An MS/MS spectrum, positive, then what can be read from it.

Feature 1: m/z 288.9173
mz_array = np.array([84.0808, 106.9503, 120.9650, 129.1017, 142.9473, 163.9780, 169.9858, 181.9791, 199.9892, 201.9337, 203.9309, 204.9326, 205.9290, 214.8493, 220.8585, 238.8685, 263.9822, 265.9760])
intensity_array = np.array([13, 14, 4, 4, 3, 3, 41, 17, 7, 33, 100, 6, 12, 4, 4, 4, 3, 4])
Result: Reads as inorganic or metal-containing ion. (p = 0.80). Eluted at 0.2 min.

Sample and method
Organism: Mus musculus
Instrument: Q Exactive
Preparation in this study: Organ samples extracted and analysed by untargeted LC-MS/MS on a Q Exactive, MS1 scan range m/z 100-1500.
Sex: female
Material: heart
Data set: ABX 3D Mouse Plates 22-28
